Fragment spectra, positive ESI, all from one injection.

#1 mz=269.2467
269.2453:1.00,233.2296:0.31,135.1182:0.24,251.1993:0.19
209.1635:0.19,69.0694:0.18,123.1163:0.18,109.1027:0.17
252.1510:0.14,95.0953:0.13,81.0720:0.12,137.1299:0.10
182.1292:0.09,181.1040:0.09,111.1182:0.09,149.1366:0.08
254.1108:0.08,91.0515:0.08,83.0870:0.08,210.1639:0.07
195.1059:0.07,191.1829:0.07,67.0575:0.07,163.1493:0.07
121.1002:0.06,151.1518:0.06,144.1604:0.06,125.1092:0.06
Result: By mass alone: 69.0694 C5H9+. RT 1.0 min.

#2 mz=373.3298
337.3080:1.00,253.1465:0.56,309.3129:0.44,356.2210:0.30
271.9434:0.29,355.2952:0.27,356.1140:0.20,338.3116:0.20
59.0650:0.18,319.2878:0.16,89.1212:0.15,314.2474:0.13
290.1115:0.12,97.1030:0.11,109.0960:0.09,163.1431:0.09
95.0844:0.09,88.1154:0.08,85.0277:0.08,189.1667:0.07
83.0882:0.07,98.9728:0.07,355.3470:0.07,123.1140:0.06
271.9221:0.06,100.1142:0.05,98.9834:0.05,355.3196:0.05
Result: Ion formula probably C22H45O4+. Another ion of the same compound would help confirm this. RT 1.1 min.

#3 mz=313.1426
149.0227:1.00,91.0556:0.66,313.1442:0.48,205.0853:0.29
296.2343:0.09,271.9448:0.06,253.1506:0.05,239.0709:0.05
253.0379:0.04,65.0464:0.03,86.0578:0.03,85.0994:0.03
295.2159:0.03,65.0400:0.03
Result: Likely Benzyl butyl phthalate, CCCCOC(=O)c1ccccc1C(=O)OCc1ccccc1 or a close isomer (C19H20O4, [M+H]+). Class: Benzene and substituted derivatives. This scan alone may not settle the call. RT 1.1 min.
Peak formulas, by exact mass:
  313.1442: C19H21O4+ (precursor)
  239.0709: C15H11O3+ (C4H10O lost)
  205.0853: C12H13O3+
  149.0227: C8H5O3+
Possible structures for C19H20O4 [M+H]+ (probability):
  Benzyl butyl phthalate, CCCCOC(=O)c1ccccc1C(=O)OCc1ccccc1, p=0.80
  not listed, p=0.20

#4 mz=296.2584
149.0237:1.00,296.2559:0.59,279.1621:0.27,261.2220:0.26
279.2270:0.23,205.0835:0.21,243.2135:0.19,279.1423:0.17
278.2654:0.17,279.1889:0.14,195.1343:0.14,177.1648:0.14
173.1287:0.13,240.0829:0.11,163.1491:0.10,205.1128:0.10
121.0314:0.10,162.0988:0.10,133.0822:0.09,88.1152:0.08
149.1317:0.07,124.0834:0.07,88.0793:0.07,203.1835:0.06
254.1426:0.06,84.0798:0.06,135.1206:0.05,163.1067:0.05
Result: Losses from the precursor: H2O + NH3 to 261.2220. By mass alone: 163.1491 C12H19+, 84.0798 C5H10N+. RT 1.0 min.

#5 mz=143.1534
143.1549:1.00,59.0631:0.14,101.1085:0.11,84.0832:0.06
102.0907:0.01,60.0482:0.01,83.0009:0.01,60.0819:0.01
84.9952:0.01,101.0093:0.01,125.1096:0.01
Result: Likely formula C8H18N2 ([M+H]+, ion C8H19N2+). RT 1.0 min.

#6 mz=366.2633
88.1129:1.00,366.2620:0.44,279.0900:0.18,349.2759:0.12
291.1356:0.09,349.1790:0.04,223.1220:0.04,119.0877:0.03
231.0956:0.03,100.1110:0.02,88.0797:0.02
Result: Ion formula probably C21H36NO4+. This scan alone may not settle the call. RT 1.1 min.
Peak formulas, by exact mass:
  366.2620: C21H36NO4+ (precursor)
  88.1129: C5H14N+

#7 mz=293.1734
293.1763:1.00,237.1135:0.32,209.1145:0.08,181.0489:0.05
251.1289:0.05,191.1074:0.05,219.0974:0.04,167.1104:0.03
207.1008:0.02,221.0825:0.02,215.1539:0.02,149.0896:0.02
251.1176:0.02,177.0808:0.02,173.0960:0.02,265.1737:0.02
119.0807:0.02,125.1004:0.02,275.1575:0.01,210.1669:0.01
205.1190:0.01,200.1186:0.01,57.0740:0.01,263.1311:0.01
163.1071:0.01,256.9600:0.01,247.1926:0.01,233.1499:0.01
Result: Likely formula C17H24O4 ([M+H]+, ion C17H25O4+). RT 1.0 min.
Peak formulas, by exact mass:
  293.1763: C17H25O4+ (precursor)
  251.1289: C14H19O4+ (C3H6 lost)
  237.1135: C13H17O4+ (C4H8 lost)
  221.0825: C12H13O4+ (C5H12 lost)
  207.1008: C12H15O3+ (C5H10O lost)
  191.1074: C12H15O2+
  181.0489: C9H9O4+
  173.0960: C12H13O+

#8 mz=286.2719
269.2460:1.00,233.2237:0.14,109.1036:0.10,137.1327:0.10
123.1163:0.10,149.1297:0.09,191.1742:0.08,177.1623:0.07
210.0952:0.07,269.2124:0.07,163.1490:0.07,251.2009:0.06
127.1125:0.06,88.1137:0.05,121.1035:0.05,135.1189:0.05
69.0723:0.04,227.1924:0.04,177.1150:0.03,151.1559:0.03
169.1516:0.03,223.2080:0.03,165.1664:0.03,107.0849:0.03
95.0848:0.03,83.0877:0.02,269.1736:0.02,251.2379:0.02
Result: Ion formula probably C17H36NO2+. Another ion of the same compound would help confirm this. RT 1.1 min.
Peak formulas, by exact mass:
  269.2460: C17H33O2+ (NH3 lost)
  137.1327: C10H17+
  127.1125: C8H15O+
  123.1163: C9H15+

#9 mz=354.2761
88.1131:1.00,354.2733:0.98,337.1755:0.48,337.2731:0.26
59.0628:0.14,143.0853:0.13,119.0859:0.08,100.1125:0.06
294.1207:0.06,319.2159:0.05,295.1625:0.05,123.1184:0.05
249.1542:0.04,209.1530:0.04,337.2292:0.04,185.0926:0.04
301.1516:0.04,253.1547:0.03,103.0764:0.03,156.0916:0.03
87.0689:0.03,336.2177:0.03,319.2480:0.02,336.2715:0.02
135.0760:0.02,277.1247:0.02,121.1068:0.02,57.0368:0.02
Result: By mass alone: 143.0853 C11H11+, 119.0859 C9H11+, 100.1125 C6H14N+, 88.1131 C5H14N+. RT 1.1 min.

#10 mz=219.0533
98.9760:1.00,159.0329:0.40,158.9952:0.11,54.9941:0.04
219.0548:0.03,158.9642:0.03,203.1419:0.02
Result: Reads as metal adduct ion. RT 1.0 min.

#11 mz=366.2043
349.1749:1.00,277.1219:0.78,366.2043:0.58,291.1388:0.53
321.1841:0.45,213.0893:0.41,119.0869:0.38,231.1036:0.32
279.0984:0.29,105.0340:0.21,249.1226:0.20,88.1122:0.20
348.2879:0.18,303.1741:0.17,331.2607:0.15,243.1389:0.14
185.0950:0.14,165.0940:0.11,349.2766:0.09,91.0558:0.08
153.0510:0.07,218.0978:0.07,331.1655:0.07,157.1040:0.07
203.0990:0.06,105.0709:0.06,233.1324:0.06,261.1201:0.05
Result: Losses from the precursor: CH3NO to 321.1841. By mass alone: 105.0709 C8H9+, 88.1122 C5H14N+. RT 0.9 min.

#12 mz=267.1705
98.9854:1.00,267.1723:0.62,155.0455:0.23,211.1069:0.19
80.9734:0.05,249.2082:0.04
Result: [M+H]+ of C12H27O4P; best candidate, uncertain: Tributyl phosphate, CCCCOP(=O)(OCCCC)OCCCC. Class: Organic phosphoric acids and derivatives. This scan alone may not settle the call. RT 1.1 min.
Peak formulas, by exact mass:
  267.1723: C12H28O4P+ (precursor)
  98.9854: H4O4P+
  80.9734: H2O3P+
Possible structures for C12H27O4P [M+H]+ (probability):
  Tributyl phosphate, CCCCOP(=O)(OCCCC)OCCCC, p=0.69
  Triisobutyl phosphate, CC(C)COP(=O)(OCC(C)C)OCC(C)C, p=0.05
  not listed, p=0.26

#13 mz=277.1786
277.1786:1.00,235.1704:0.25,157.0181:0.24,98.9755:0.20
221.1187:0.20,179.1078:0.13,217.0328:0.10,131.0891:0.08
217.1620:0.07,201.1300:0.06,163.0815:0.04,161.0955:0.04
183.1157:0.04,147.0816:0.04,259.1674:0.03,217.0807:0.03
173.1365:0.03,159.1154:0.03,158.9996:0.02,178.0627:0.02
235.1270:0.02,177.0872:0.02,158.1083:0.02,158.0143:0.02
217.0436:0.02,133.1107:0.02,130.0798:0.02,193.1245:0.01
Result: Ion formula C17H25O3+; adduct and structure open. This scan alone may not settle the call. RT 1.0 min.

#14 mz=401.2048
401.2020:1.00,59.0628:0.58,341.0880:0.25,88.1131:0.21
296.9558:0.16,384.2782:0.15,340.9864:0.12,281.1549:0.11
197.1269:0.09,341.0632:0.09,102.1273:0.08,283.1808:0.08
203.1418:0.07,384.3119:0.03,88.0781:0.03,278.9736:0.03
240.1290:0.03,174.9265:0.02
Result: By mass alone: 102.1273 C6H16N+, 88.1131 C5H14N+. RT 1.0 min.

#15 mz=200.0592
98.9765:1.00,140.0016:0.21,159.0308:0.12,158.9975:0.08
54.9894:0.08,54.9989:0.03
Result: Probably not a sample metabolite as such: calcium adduct ion, CaC7H14NO3+. RT 1.0 min.

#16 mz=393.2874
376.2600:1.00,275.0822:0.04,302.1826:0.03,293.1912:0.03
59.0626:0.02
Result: Tentative formulas, best first: C21H37N4O3+ 0.29. RT 1.0 min.

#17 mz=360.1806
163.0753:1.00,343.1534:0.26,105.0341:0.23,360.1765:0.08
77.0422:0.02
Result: [M+NH4]+ of C20H22O5; a weak lead is Di(propylene glycol) dibenzoate, CC(COCC(C)OC(=O)c1ccccc1)OC(=O)c1ccccc1 or something close to it. RT 0.9 min.
Peak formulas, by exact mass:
  343.1534: C20H23O5+ (NH3 lost)
  163.0753: C10H11O2+
  105.0341: C7H5O+
Possible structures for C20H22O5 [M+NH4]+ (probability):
  Di(propylene glycol) dibenzoate, CC(COCC(C)OC(=O)c1ccccc1)OC(=O)c1ccccc1, p=0.40
  3-(3-benzoyloxypropoxy)propyl benzoate, O=C(OCCCOCCCOC(=O)c1ccccc1)c1ccccc1, p=0.08
  2-(2-benzoyloxypropoxy)propyl benzoate, CC(COC(=O)c1ccccc1)OCC(C)OC(=O)c1ccccc1, p=0.04
  2-(1-benzoyloxypropan-2-yloxy)propyl benzoate, CC(COC(=O)c1ccccc1)OC(C)COC(=O)c1ccccc1, p=0.03
  not listed, p=0.45

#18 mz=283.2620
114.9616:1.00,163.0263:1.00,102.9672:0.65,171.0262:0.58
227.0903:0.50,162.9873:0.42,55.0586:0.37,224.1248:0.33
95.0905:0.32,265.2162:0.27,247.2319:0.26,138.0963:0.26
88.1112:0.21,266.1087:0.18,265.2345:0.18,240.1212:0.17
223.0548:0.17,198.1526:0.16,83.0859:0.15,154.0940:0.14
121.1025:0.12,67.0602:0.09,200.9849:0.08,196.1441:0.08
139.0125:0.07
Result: Ion formula probably C18H35O2+. RT 1.0 min.

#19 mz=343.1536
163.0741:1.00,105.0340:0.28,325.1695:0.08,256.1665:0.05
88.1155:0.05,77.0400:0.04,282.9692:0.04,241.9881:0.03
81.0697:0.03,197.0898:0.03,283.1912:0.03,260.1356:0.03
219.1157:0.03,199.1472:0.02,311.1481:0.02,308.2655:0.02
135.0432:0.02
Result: Ion formula C20H23O5+; adduct and structure open. This scan alone may not settle the call. RT 0.9 min.

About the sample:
Organism or sample type: Mus musculus
Genotype: db/db
Health: diabetic
Enos background: +/+
Material: kidney
Data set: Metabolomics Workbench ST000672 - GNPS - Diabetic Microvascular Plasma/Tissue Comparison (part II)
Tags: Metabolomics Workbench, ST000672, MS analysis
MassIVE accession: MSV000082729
